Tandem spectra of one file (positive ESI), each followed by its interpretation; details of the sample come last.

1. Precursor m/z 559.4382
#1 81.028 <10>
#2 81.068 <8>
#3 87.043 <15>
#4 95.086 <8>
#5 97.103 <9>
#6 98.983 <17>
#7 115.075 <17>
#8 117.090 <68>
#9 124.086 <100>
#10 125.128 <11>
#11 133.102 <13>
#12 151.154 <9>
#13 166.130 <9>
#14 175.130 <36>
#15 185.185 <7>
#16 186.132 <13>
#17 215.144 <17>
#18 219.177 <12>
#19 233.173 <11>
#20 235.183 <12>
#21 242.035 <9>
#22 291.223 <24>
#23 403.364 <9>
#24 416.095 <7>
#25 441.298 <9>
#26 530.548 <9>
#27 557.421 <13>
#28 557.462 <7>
By mass alone: 124.086 C6H10N3+, 87.043 C4H7O2+. Eluted at 8.9 min.

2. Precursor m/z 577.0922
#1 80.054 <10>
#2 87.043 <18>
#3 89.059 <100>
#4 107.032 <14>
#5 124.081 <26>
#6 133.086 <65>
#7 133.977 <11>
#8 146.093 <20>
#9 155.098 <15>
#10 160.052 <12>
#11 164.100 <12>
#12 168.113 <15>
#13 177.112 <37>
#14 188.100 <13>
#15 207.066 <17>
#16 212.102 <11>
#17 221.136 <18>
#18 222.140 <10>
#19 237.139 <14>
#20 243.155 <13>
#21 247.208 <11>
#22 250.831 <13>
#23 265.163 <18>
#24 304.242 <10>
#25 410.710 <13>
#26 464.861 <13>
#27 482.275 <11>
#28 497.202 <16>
By mass alone: 133.086 C6H13O3+, 89.059 C4H9O2+, 87.043 C4H7O2+. Eluted at 4.1 min.

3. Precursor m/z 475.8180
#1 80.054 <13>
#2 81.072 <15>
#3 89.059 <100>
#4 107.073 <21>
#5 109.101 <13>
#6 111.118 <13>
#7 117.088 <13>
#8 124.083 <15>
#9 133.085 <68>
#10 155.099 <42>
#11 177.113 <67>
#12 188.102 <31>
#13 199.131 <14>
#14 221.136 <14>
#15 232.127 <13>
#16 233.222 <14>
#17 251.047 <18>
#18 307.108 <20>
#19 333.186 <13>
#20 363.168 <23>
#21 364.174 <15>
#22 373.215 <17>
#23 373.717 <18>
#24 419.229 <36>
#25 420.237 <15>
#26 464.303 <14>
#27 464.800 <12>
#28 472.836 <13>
By mass alone: 109.101 C8H13+, 89.059 C4H9O2+. Eluted at 6.7 min.

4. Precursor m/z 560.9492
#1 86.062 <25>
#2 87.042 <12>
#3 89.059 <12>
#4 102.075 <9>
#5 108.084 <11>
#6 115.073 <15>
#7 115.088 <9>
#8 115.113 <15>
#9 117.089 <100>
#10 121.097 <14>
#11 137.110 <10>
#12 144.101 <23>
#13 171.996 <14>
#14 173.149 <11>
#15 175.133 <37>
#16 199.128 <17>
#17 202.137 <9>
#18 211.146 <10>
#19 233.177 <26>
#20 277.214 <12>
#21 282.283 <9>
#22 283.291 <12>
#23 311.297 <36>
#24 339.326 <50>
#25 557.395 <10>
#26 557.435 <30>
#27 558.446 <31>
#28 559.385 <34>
By mass alone: 115.113 C7H15O+, 89.059 C4H9O2+. Eluted at 8.5 min.

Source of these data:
Source: Homo sapiens
MS platform: maXis impact HD
Sample: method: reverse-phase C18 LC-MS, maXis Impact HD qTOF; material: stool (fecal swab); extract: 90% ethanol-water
Title: American Gut Phase 1 - Metabolomics
Accession: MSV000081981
